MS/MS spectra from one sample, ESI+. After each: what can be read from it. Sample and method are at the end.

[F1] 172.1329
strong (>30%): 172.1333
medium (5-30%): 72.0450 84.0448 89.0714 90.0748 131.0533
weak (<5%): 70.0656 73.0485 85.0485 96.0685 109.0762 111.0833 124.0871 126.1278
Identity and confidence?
C9H18NO2+; most likely C9H17NO2 as [M+H]+. No structure assigned. Elutes at 9.0 min.

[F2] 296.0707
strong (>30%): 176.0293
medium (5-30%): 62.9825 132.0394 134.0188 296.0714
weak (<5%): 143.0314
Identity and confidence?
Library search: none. Formula candidates: C10H19NO5PS+ 0.12. Neutral losses: C6H10O5 to 134.0188. Elutes at 9.3 min.

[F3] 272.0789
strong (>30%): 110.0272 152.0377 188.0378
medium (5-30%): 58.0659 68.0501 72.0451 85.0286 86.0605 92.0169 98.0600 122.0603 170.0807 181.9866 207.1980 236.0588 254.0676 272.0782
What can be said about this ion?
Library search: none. Formula candidates: C8H18NO7S+ 0.48. Neutral losses: 2 H2O to 236.0588, C6H10O5 to 110.0272, C6H12O6 to 92.0169. Low-mass fragments fit 122.0603 C7H8NO+, 98.0600 C5H8NO+, 86.0605 C4H8NO+, 85.0286 C4H5O2+, 72.0451 C3H6NO+, 68.0501 C4H6N+. Elutes at 9.7 min.

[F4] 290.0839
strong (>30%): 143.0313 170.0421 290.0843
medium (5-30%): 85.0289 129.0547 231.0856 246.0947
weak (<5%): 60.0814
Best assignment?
C9H17NNaO8+; most likely C9H17NO8 as [M+Na]+. No structure assigned. Estimated probability 0.72. Elutes at 9.9 min.
Chance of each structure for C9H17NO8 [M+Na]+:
- Neuraminic acid, NC1C(O)CC(O)(C(=O)O)OC1C(O)C(O)CO: 10%
- O=CC(NC(CO)C(=O)O)C(O)C(O)C(O)CO (in silico): 4%
- not listed: 86%
Peak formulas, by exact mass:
- m/z 290.0843 C9H17NNaO8+ (precursor)
- m/z 246.0947 C8H17NNaO6+ (CO2 lost)
- m/z 170.0421 C5H9NNaO4+ (C4H8O4 lost)
- m/z 143.0313 C4H8NaO4+ (C5H9NO4 lost)
- m/z 129.0547 C6H9O3+ (C3H8NNaO5 lost)
- m/z 85.0289 C4H5O2+

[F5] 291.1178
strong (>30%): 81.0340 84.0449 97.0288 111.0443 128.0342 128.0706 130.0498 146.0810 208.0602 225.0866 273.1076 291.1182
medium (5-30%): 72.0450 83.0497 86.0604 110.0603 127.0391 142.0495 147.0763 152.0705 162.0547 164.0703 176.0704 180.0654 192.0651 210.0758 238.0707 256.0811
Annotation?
Tentative composition C11H19N2O7+. Class: Carboxylic acids and derivatives. Estimated probability 0.85. Elutes at 10.0 min.
Peak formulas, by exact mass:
- m/z 291.1182 C11H19N2O7+ (precursor)
- m/z 273.1076 C11H17N2O6+ (H2O lost)
- m/z 256.0811 C11H14NO6+ (H2O + NH3 lost)
- m/z 238.0707 C11H12NO5+ (2 H2O + NH3 lost)
- m/z 225.0866 C10H13N2O4+ (CH6O3 lost)
- m/z 210.0758 C10H12NO4+ (CH7NO3 lost)
- m/z 208.0602 C10H10NO4+ (CH9NO3 lost)
- m/z 192.0651 C10H10NO3+ (CH9NO4 lost)
- m/z 180.0654 C9H10NO3+ (C2H9NO4 lost)
- m/z 176.0704 C10H10NO2+ (CH9NO5 lost)
- m/z 164.0703 C9H10NO2+ (C2H9NO5 lost)
- m/z 162.0547 C9H8NO2+ (C2H11NO5 lost)
- m/z 152.0705 C8H10NO2+ (C3H9NO5 lost)
- m/z 147.0763 C5H11N2O3+ (C6H8O4 lost)
- m/z 146.0810 C6H12NO3+ (C5H7NO4 lost)
- m/z 142.0495 C6H8NO3+ (C5H11NO4 lost)
- m/z 130.0498 C5H8NO3+ (C6H11NO4 lost)
- m/z 128.0706 C6H10NO2+ (C5H9NO5 lost)
- m/z 128.0342 C5H6NO3+ (C6H13NO4 lost)
- m/z 127.0391 C6H7O3+ (C5H12N2O4 lost)
- m/z 111.0443 C6H7O2+ (C5H12N2O5 lost)
- m/z 110.0603 C6H8NO+ (C5H11NO6 lost)
- m/z 97.0288 C5H5O2+ (C6H14N2O5 lost)
- m/z 86.0604 C4H8NO+
- m/z 84.0449 C4H6NO+
- m/z 83.0497 C5H7O+
- m/z 81.0340 C5H5O+
- m/z 72.0450 C3H6NO+

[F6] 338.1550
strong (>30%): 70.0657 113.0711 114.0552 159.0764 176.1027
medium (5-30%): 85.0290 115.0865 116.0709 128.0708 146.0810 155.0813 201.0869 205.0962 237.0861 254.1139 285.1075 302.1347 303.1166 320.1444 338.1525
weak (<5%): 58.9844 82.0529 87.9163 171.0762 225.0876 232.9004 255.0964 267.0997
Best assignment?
[M+H]+ of C12H23N3O8; a weak lead is NC(=O)NCCCC(NC1OC(CO)C(O)C(O)C1O)C(=O)O or something close to it. Class: Carboxylic acids and derivatives. Estimated probability 0.50. Elutes at 10.2 min.
Chance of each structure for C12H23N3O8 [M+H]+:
- NC(=O)NCCCC(NC1OC(CO)C(O)C(O)C1O)C(=O)O: 41%
- NC(=O)NCCCC(NC1(CO)OC(CO)C(O)C1O)C(=O)O: 5%
- NC(=O)NCCCC(NCC1(O)OC(CO)C(O)C1O)C(=O)O (in silico): 3%
- not listed: 51%
Peak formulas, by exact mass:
- m/z 338.1525 C12H24N3O8+ (precursor)
- m/z 302.1347 C12H20N3O6+ (2 H2O lost)
- m/z 285.1075 C12H17N2O6+ (2 H2O + NH3 lost)
- m/z 254.1139 C11H16N3O4+ (CH8O4 lost)
- m/z 201.0869 C8H13N2O4+ (C4H11NO4 lost)
- m/z 176.1027 C6H14N3O3+ (C6H10O5 lost)
- m/z 159.0764 C6H11N2O3+ (C6H13NO5 lost)
- m/z 155.0813 C7H11N2O2+ (C5H13NO6 lost)
- m/z 146.0810 C6H12NO3+ (C6H12N2O5 lost)
- m/z 128.0708 C6H10NO2+
- m/z 116.0709 C5H10NO2+
- m/z 115.0865 C5H11N2O+
- m/z 114.0552 C5H8NO2+
- m/z 113.0711 C5H9N2O+
- m/z 85.0290 C4H5O2+
- m/z 70.0657 C4H8N+

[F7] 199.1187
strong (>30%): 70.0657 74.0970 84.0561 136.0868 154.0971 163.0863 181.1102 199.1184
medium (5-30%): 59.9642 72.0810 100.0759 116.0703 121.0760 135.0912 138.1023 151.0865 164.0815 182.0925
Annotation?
Likely 2-amino-5-(1H-imidazol-2-ylamino)pentanoic acid, NC(CCCNc1ncc[nH]1)C(=O)O (C8H14N4O2, [M+H]+). Class: Carboxylic acids and derivatives. Estimated probability 0.77. Elutes at 10.5 min.
Chance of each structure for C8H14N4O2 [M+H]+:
- 2-amino-5-(1H-imidazol-2-ylamino)pentanoic acid, NC(CCCNc1ncc[nH]1)C(=O)O: 77%
- not listed: 23%
Peak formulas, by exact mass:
- m/z 199.1184 C8H15N4O2+ (precursor)
- m/z 182.0925 C8H12N3O2+ (NH3 lost)
- m/z 164.0815 C8H10N3O+ (H2O + NH3 lost)
- m/z 154.0971 C7H12N3O+ (CH3NO lost)
- m/z 138.1023 C7H12N3+ (CH3NO2 lost)
- m/z 136.0868 C7H10N3+ (CH5NO2 lost)
- m/z 121.0760 C7H9N2+ (CH6N2O2 lost)
- m/z 116.0703 C5H10NO2+ (*CCCC(N)C(=O)O)
- m/z 100.0759 C5H10NO+ (C3H5N3O lost)
- m/z 84.0561 C3H6N3+ (C5H9NO2 lost)
- m/z 74.0970 C4H12N+ (C4H3N3O2 lost)
- m/z 72.0810 C4H10N+ (C4H5N3O2 lost)
- m/z 70.0657 C4H8N+ (C4H7N3O2 lost)

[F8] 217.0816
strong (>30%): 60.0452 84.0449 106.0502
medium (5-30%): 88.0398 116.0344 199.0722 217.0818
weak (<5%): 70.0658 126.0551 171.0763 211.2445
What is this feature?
[M+H]+ of C8H12N2O5; a weak lead is O=C1CCC(C(=O)NC(CO)C(=O)O)N1 or something close to it. Class: Carboxylic acids and derivatives. Estimated probability 0.57. Elutes at 10.5 min.
Chance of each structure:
- O=C1CCC(C(=O)NC(CO)C(=O)O)N1 as [M+H]+: 57%
- H-glu-ser-oh, NC(CCC(=O)O)C(=O)NC(CO)C(=O)O as [M+H-H2O]+: 9%
- not listed: 34%
Peak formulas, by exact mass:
- m/z 217.0818 C8H13N2O5+ (precursor)
- m/z 199.0722 C8H11N2O4+ (H2O lost)
- m/z 126.0551 C6H8NO2+ (C2H5NO3 lost)
- m/z 116.0344 C4H6NO3+ (C4H7NO2 lost)
- m/z 106.0502 C3H8NO3+ (C5H5NO2 lost)
- m/z 88.0398 C3H6NO2+ (C5H7NO3 lost)
- m/z 84.0449 C4H6NO+ (C4H7NO4 lost)
- m/z 70.0658 C4H8N+ (C4H5NO5 lost)
- m/z 60.0452 C2H6NO+ (C6H7NO4 lost)

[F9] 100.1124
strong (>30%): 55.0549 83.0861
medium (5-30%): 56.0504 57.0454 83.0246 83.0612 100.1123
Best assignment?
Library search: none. No formula scored well. Neutral losses: NH3 to 83.0861, C2H7N to 55.0549. Low-mass fragments fit 83.0861 C6H11+, 55.0549 C4H7+. Elutes at 11.1 min.

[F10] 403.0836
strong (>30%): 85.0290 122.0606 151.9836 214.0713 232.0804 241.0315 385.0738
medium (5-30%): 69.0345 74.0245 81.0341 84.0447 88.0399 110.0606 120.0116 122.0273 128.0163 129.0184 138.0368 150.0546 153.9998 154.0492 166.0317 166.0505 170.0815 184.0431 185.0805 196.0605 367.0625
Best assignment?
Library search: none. No formula scored well. Neutral losses: H2O to 385.0738, C6H10O5 to 241.0315. Low-mass fragments fit 170.0815 C8H12NO3+, 129.0184 C5H5O4+, 122.0606 C7H8NO+, 110.0606 C6H8NO+, 88.0399 C3H6NO2+, 85.0290 C4H5O2+, 84.0447 C4H6NO+, 81.0341 C5H5O+. Elutes at 11.4 min.

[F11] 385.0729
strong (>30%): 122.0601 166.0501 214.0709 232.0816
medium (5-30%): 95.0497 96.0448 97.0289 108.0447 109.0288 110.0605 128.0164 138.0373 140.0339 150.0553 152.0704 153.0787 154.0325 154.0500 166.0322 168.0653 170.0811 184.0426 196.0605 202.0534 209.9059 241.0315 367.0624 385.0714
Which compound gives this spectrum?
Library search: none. Formula candidates: C12H21N2O8S2+ 0.77. Top candidate: [M+H]+ of C12H20N2O8S2. If C12H21N2O8S2+: fragment formulas: 367.0624 C12H19N2O7S2+, 241.0315 C6H13N2O4S2+, 232.0816 C9H14NO6+, 214.0709 C9H12NO5+, 202.0534 C8H12NO3S+, 196.0605 C9H10NO4+, 184.0426 C8H10NO2S+, 170.0811 C8H12NO3+, 168.0653 C8H10NO3+, 166.0501 C8H8NO3+, 166.0322 C8H8NOS+, 154.0500 C7H8NO3+, 154.0325 C7H8NOS+, 152.0704 C8H10NO2+, 150.0553 C8H8NO2+, 140.0339 C6H6NO3+, 138.0373 C7H8NS+, 128.0164 C5H6NOS+, 122.0601 C7H8NO+, 110.0605 C6H8NO+, 109.0288 C6H5O2+, 108.0447 C6H6NO+, 97.0289 C5H5O2+, 96.0448 C5H6NO+, 95.0497 C6H7O+. Elutes at 11.4 min.

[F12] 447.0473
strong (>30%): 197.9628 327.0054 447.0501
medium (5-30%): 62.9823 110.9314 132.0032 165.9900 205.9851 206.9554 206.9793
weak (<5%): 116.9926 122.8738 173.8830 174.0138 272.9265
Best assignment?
Likely inorganic or metal-containing ion. Estimated probability 0.65. Elutes at 11.5 min.

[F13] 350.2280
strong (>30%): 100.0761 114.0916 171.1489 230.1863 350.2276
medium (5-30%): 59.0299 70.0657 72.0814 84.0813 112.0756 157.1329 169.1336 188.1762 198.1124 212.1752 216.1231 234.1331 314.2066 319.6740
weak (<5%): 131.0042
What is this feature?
C15H32N3O6+; most likely C15H31N3O6 as [M+H]+. No structure assigned. Estimated probability 0.74. Elutes at 11.8 min.
Peak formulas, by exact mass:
- m/z 350.2276 C15H32N3O6+ (precursor)
- m/z 314.2066 C15H28N3O4+ (2 H2O lost)
- m/z 234.1331 C10H20NO5+ (C5H12N2O lost)
- m/z 230.1863 C11H24N3O2+ (C4H8O4 lost)
- m/z 216.1231 C10H18NO4+ (C5H14N2O2 lost)
- m/z 212.1752 C11H22N3O+ (C4H10O5 lost)
- m/z 188.1762 C9H22N3O+ (C6H10O5 lost)
- m/z 171.1489 C9H19N2O+ (C6H13NO5 lost)
- m/z 169.1336 C9H17N2O+ (C6H15NO5 lost)
- m/z 157.1329 C8H17N2O+ (C7H15NO5 lost)
- m/z 114.0916 C6H12NO+
- m/z 112.0756 C6H10NO+
- m/z 100.0761 C5H10NO+
- m/z 84.0813 C5H10N+
- m/z 72.0814 C4H10N+
- m/z 70.0657 C4H8N+

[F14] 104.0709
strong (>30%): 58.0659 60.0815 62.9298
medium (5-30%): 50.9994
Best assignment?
C4H10NO2+; most likely C4H9NO2 as [M+H]+. No structure assigned. Estimated probability 0.86. Elutes at 12.1 min.
Chance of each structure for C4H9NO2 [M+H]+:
- N-Ethylglycine, CCNCC(=O)O: 12%
- 2-aminobutyric acid, CCC(N)C(=O)O: 11%
- Dimethylglycine, CN(C)CC(=O)O: 6%
- Methyl L-alaninate, COC(=O)C(C)N: 4%
- not listed: 67%
Peak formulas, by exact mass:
- m/z 60.0815 C3H10N+ (CO2 lost)
- m/z 58.0659 C3H8N+ (CH2O2 lost)

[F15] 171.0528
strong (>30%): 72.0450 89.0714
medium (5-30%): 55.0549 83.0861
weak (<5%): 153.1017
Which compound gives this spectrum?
[M+K]+ of C5H12N2O2; best candidate, uncertain: Ornithine, NCCCC(N)C(=O)O. This ion alone may not settle the call. Estimated probability 0.64. Elutes at 13.5 min.
Peak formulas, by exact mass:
- m/z 89.0714 C3H9N2O+ (C2H3KO lost)
- m/z 72.0450 C3H6NO+ (C2H6KNO lost)
- m/z 55.0549 C4H7+ (CH5KN2O2 lost)

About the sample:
Source: Homo sapiens
MS platform: Q-Exactive HF
Study design: Metabolomic and lipidomic profiling of samples from people taking part in intensive mindfulness training retreats. Samples were collected before and after the training to look for molecular changes linked to mindfulness.
Treatment: after mindfulness training
Time: after training
Study: Metabolomic and lipidomic analysis of mindfulness treatment
Repository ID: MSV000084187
